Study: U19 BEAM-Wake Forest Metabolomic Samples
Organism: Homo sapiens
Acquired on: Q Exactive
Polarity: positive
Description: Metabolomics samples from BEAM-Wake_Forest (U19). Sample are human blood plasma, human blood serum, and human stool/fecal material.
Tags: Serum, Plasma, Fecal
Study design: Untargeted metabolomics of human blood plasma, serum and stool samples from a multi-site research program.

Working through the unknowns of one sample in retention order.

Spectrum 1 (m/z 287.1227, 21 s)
**MAJOR (20-100%)** 287.123 [C12H19N2O6+ (precursor)]	271.177	175.119	174.076 [C7H12NO4+]	156.066 [C7H10NO3+]	141.066 [C6H9N2O2+]	116.071 [C5H10NO2+]	101.060 [C5H9O2+]	100.076 [C5H10NO+]	86.060 [C4H8NO+]	70.065 [C4H8N+]	60.056
**MINOR (0-20%)** 269.149	269.112	255.134	211.108 [C10H15N2O3+]	127.039 [C6H7O3+]	86.096 [C5H12N+]
Call: Best ion formula, uncertain: C12H19N2O6+. A better scan would help confirm this.

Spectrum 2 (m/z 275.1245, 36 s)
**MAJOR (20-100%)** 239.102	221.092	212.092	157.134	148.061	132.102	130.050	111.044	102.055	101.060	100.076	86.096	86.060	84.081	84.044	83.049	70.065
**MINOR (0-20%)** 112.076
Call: Precursor loses 3 H2O to 221.092. Low-mass fragments fit 157.134 C8H17N2O+, 148.061 C5H10NO4+, 132.102 C6H14NO2+, 130.050 C5H8NO3+, 112.076 C6H10NO+, 111.044 C6H7O2+, 102.055 C4H8NO2+, 101.060 C5H9O2+, 100.076 C5H10NO+, 86.096 C5H12N+, 86.060 C4H8NO+, 84.081 C5H10N+, 84.044 C4H6NO+, 83.049 C5H7O+, 70.065 C4H8N+.

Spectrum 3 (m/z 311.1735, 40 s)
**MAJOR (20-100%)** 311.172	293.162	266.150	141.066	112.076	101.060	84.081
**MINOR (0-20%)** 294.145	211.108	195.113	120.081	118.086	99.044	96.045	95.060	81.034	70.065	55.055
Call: Low-mass fragments fit 141.066 C6H9N2O2+, 120.081 C8H10N+, 118.086 C5H12NO2+, 112.076 C6H10NO+, 101.060 C5H9O2+, 99.044 C5H7O2+, 96.045 C5H6NO+, 95.060 C5H7N2+, 84.081 C5H10N+, 81.034 C5H5O+, 70.065 C4H8N+, 55.055 C4H7+.

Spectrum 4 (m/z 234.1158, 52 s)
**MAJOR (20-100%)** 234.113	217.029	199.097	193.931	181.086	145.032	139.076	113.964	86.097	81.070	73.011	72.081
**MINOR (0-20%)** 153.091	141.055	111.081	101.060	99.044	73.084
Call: Ranked ion formulas (unconfirmed): C10H20NO3S+ (63% of fragment height). If right, neutral C10H19NO3S, [M+H]+. Under C10H20NO3S+: main product ions: 153.091 C9H13O2+, 145.032 C6H9O2S+, 141.055 C7H9O3+, 139.076 C8H11O2+, 111.081 C7H11O+, 101.060 C5H9O2+, 99.044 C5H7O2+, 86.097 C5H12N+, 81.070 C6H9+, 73.011 C3H5S+, 72.081 C4H10N+.

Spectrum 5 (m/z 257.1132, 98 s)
**MAJOR (20-100%)** 240.124	239.102 [C11H15N2O4+]	221.092 [C11H13N2O3+]	214.108 [C10H16NO4+]	194.082 [C10H12NO3+]	182.097	168.089	167.086	136.076 [C8H10NO+]	133.086 [C6H13O3+]	112.112 [C7H14N+]	89.060 [C4H9O2+]	86.060 [C4H8NO+]
**MINOR (0-20%)** 257.113 [C11H17N2O5+ (precursor)]	226.119	196.097 [C10H14NO3+]	193.086	122.060 [C7H8NO+]
Call: Ion C11H17N2O5+, likely [M+H]+ of C11H16N2O5; structure open.

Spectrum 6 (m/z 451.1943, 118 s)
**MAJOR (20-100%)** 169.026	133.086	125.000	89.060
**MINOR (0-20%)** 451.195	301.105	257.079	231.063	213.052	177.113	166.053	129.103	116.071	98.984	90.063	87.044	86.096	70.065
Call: Low-mass fragments fit 133.086 C6H13O3+, 89.060 C4H9O2+, 87.044 C4H7O2+, 70.065 C4H8N+.

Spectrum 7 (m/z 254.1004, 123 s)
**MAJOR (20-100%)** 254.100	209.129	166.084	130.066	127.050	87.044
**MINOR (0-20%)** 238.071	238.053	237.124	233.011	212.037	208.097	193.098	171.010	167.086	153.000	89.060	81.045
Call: Best ion formula, uncertain: C10H17NNaO5+. This ion alone may not settle the call.

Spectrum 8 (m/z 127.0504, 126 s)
**MAJOR (20-100%)** 127.050 [C5H7N2O2+ (precursor)]	81.045 [C4H5N2+]
**MINOR (0-20%)** 110.060	109.029	108.044	105.004	100.076	100.024	99.055	99.044	84.960	82.065	82.048	81.070	80.050	71.049	69.034	55.055 [C4H7+]
Call: [M+H]+ of C5H6N2O2; a weak lead is 4-imidazoleacetic acid, O=C(O)Cc1cnc[nH]1 or something close to it.
Structure candidates for C5H6N2O2 [M+H]+, most likely first: 4-imidazoleacetic acid, O=C(O)Cc1cnc[nH]1 28%; none of these 72%

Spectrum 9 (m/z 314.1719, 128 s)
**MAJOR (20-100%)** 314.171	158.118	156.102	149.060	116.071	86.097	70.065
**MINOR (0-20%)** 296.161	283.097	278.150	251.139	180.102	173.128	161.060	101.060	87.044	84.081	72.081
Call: Precursor loses H2O to 296.161, 2 H2O to 278.150. Low-mass fragments fit 173.128 C8H17N2O2+, 158.118 C8H16NO2+, 156.102 C8H14NO2+, 116.071 C5H10NO2+, 101.060 C5H9O2+, 87.044 C4H7O2+, 86.097 C5H12N+, 84.081 C5H10N+, 72.081 C4H10N+, 70.065 C4H8N+. Ranked ion formulas (unconfirmed): C14H24N3O5+ (92% of fragment height).

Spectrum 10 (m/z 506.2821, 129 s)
**MAJOR (20-100%)** 167.070 [C9H11O3+]	89.060 [C4H9O2+]
**MINOR (0-20%)** 327.201 [C14H31O8+]	231.113	215.139 [C10H19N2O3+]	165.055	136.076	133.086 [C6H13O3+]	127.039 [C6H7O3+]	116.071	97.029	86.096 [C5H12N+]	85.029 [C4H5O2+]	84.081 [C5H10N+]	84.044	81.034	72.081	70.065 [C4H8N+]
Call: Best ion formula, uncertain: C21H40N5O9+. This ion alone may not settle the call.

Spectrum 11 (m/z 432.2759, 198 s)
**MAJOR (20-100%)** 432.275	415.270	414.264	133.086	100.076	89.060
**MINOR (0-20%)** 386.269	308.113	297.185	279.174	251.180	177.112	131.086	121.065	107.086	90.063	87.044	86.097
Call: Low-mass fragments fit 133.086 C6H13O3+, 131.086 C10H11+, 121.065 C8H9O+, 107.086 C8H11+, 100.076 C5H10NO+, 89.060 C4H9O2+, 87.044 C4H7O2+, 86.097 C5H12N+.

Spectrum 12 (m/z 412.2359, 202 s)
**MAJOR (20-100%)** 367.144	295.227	279.232	278.220	277.216	210.113 [C11H16NO3+]	189.112 [C9H17O4+]	171.102 [C9H15O3+]	125.096 [C8H13O+]	107.086 [C8H11+]	97.101 [C7H13+]	95.086 [C7H11+]	81.070 [C6H9+]	67.055 [C5H7+]
**MINOR (0-20%)** 280.235	109.101 [C8H13+]	107.049 [C7H7O+]	83.086 [C6H11+]
Call: Best ion formula, uncertain: C18H38NO7S+.

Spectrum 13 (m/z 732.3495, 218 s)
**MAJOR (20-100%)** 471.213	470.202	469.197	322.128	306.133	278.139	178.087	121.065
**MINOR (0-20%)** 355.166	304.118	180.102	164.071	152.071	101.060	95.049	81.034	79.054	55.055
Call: Low-mass fragments fit 152.071 C8H10NO2+, 121.065 C8H9O+, 101.060 C5H9O2+, 95.049 C6H7O+, 81.034 C5H5O+, 79.054 C6H7+, 55.055 C4H7+. Ranked ion formulas (unconfirmed): C40H50N3O10+ (100% of fragment height).

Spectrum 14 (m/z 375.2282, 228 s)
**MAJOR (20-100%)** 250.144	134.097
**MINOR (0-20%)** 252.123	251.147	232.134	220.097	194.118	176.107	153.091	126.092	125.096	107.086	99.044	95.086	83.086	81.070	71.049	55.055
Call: Ranked ion formulas (unconfirmed): C21H31N2O4+ (94% of fragment height). If right, neutral C21H30N2O4, [M+H]+. Under C21H31N2O4+: assigned ions: 252.123 C13H18NO4+, 250.144 C14H20NO3+, 232.134 C14H18NO2+, 220.097 C12H14NO3+, 194.118 C11H16NO2+, 176.107 C11H14NO+, 153.091 C9H13O2+, 134.097 C9H12N+, 126.092 C7H12NO+, 125.096 C8H13O+, 107.086 C8H11+, 99.044 C5H7O2+, 95.086 C7H11+, 83.086 C6H11+, 81.070 C6H9+, 71.049 C4H7O+, 55.055 C4H7+.

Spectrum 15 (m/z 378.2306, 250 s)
**MAJOR (20-100%)** 279.232 [C18H31O2+]	137.133 [C10H17+]	123.117 [C9H15+]	109.101 [C8H13+]	95.086 [C7H11+]	81.070 [C6H9+]	67.055 [C5H7+]
**MINOR (0-20%)** 280.236	209.154 [C13H21O2+]	173.133 [C13H17+]	151.148 [C11H19+]	149.133 [C11H17+]	135.117 [C10H15+]	133.101 [C10H13+]	121.101 [C9H13+]	107.086 [C8H11+]	93.070 [C7H9+]	69.070 [C5H9+]
Call: Ion C18H36NO5S+, likely [M+NH4]+ of C18H32O5S; structure open.

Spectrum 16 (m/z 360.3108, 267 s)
**MAJOR (20-100%)** 307.190	279.232 [C18H31O2+]	271.081	227.128	215.019	209.117	189.112 [C9H17O4+]	187.024	171.102 [C9H15O3+]	169.013	159.029	155.107 [C9H15O2+]	141.019	125.096 [C8H13O+]	99.080 [C6H11O+]	97.101 [C7H13+]	95.086 [C7H11+]	81.070 [C6H9+]
Call: Ion C20H42NO4+, likely [M+NH4]+ of C20H38O4; structure open. A better scan would help confirm this.

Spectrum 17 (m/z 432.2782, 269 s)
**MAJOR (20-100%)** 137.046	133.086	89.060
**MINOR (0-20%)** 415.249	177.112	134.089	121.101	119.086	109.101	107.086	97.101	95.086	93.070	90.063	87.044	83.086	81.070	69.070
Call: Low-mass fragments fit 137.046 C5H5N4O+, 133.086 C6H13O3+, 109.101 C8H13+, 107.086 C8H11+, 89.060 C4H9O2+, 81.070 C6H9+, 69.070 C5H9+.

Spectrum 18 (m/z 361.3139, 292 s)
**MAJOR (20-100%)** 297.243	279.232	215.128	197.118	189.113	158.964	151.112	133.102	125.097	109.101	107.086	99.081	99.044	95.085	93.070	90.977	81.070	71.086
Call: Best ion formula, uncertain: C20H42NO4+. The selected precursor is its M+1 isotope peak.

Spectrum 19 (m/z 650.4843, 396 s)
**MAJOR (20-100%)** 307.263 [C20H35O2+]	89.060
**MINOR (0-20%)** 517.339	308.267	267.238	177.112	176.082	148.967	133.086	129.848	123.117 [C9H15+]	118.879	95.086 [C7H11+]	81.070 [C6H9+]	79.055 [C6H7+]	67.055 [C5H7+]	64.978	55.055 [C4H7+]
Call: Ion C34H68NO10+, likely [M+NH4]+ of C34H64O10; structure open.
Structure candidates for C34H64O10 [M+NH4]+, most likely first: CCCCCC=CCC=CCCCCCCCC(=O)OCCOCCOCCOCCOCCOCCOCCOCCO (in silico) 19%; none of these 81%

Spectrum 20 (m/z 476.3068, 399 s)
**MAJOR (20-100%)** 133.086 [C6H13O3+ (piece *CCOCCOCCO)]	105.070 [C8H9+]	89.060 [C4H9O2+ (piece *CCOCCO)]
**MINOR (0-20%)** 464.311	440.437	346.868	331.722	257.190 [C18H25O+]	177.112 [C8H17O4+ (piece *CCOCCOCCOCCO)]	149.169	127.004 [C5H3O4+]	109.101 [C8H13+]	95.086 [C7H11+]	91.889	90.063	87.044 [C4H7O2+]	85.101 [C6H13+]	81.070 [C6H9+]
Call: Likely decaethylene glycol, OCCOCCOCCOCCOCCOCCOCCOCCOCCOCCO (C20H42O11, [M+NH4]+). Class: Organooxygen compounds.
Structure candidates for C20H42O11 [M+NH4]+, most likely first: decaethylene glycol, OCCOCCOCCOCCOCCOCCOCCOCCOCCOCCO 78%; COC(COCCOCCOCCOCCOCCOCCOCCOCCO)OC 3%; none of these 19%

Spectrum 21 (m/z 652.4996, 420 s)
**MAJOR (20-100%)** 310.282	309.279 [C20H37O2+]
**MINOR (0-20%)** 298.281	177.113	133.086	97.101	95.086	90.977	89.060	87.044	83.086	81.070	69.070 [C5H9+]
Call: [M+NH4]+ of C34H66O10; a weak lead is CCCCCCCCC=CCCCCCCCC(=O)OCCOCCOCCOCCOCCOCCOCCOCCO or something close to it.
Structure candidates for C34H66O10 [M+NH4]+, most likely first: CCCCCCCCC=CCCCCCCCC(=O)OCCOCCOCCOCCOCCOCCOCCOCCO 59%; none of these 41%

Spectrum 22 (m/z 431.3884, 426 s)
**MAJOR (20-100%)** 149.096 [C10H13O+]
**MINOR (0-20%)** 226.952	177.113	158.964	150.100	133.086	119.086	95.086	90.977	89.060	83.086	81.070	69.070
Call: Ion C29H51O2+, likely [M+H]+ of C29H50O2; structure open.
Structure candidates for C29H50O2 [M+H]+, most likely first: alpha-Tocopherol, Cc1c(C)c2c(c(C)c1O)CCC(C)(CCCC(C)CCCC(C)CCCC(C)C)O2 11%; Cc1c(C)c2c(c(C)c1O)CC(C)(CCCC(C)CCCC(C)CCCC(C)C)OC2 5%; COc1cc2c(c(C)c1C)OC(C)(CCCC(C)CCCC(C)CCCC(C)C)CC2 4%; none of these 80%

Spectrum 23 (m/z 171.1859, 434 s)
**MAJOR (20-100%)** 113.107 [C6H13N2+]	100.112 [C6H14N+]
**MINOR (0-20%)** 171.186 [C10H23N2+ (precursor)]	154.134	132.056	130.061	128.144 [C8H18N+]	126.103	111.092	110.071	101.115	101.071	89.071	85.076 [C4H9N2+]	72.081 [C4H10N+]	72.045	70.065 [C4H8N+]	59.061 [C2H7N2+]
Call: Ion C10H23N2+, likely [M+H]+ of C10H22N2; structure open.

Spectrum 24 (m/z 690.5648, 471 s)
**MAJOR (20-100%)** 356.267	355.263 [C24H35O2+]	337.253 [C24H33O+]	309.258 [C23H33+]
**MINOR (0-20%)** 639.575	635.709	459.474	441.105	373.274 [C24H37O3+]	338.256	334.706	310.260	245.154 [C16H21O2+]	227.143 [C16H19O+]	215.180 [C16H23+]	149.133 [C11H17+]	145.101 [C11H13+]	135.117 [C10H15+]
Call: Ion C42H76NO6+, likely [M+NH4]+ of C42H72O6; structure open.
Structure candidates for C42H72O6 [M+NH4]+, most likely first: CCCCCCCCC=CCCCCCCCC(=O)OC1CCC2(C)C(C1)CC(O)C1C2CC(O)C2(C)C(C(C)CCC(=O)O)CCC12 12%; CCCCCCC(O)CCCCCCCCCCC(=O)OC1CCC2(C)C(CCC3C2CC(=O)C2(C)C(C(C)CCC(=O)O)CCC32)C1 (in silico) 5%; none of these 83%

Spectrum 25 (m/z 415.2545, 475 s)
**MAJOR (20-100%)** 133.086 [C6H13O3+ (piece *CCOCCOCCO)]	119.086 [C9H11+]	89.060 [C4H9O2+ (piece *CCOCCO)]
**MINOR (0-20%)** 385.353	302.294	222.831	177.112 [C8H17O4+ (piece *CCOCCOCCOCCO)]	159.051	135.956	128.895	91.890	91.888	87.044 [C4H7O2+]	73.029 [C3H5O2+]
Call: Likely Nonaethylene glycol, OCCOCCOCCOCCOCCOCCOCCOCCOCCO (C18H38O10, [M+H]+). Class: Organooxygen compounds.
Structure candidates for C18H38O10 [M+H]+, most likely first: Nonaethylene glycol, OCCOCCOCCOCCOCCOCCOCCOCCOCCO 87%; none of these 13%

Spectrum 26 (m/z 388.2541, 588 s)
**MAJOR (20-100%)** 133.086 [C6H13O3+]	89.060 [C4H9O2+]
**MINOR (0-20%)** 380.111	371.228 [C16H35O9+]	317.818	293.689	211.052	177.112 [C8H17O4+]	101.060 [C5H9O2+]	91.055 [C7H7+]	71.067	59.936
Call: Likely Octaethylene glycol, OCCOCCOCCOCCOCCOCCOCCOCCO or a close isomer (C16H34O9, [M+NH4]+).
Structure candidates for C16H34O9 [M+NH4]+, most likely first: Octaethylene glycol, OCCOCCOCCOCCOCCOCCOCCOCCO 44%; none of these 56%
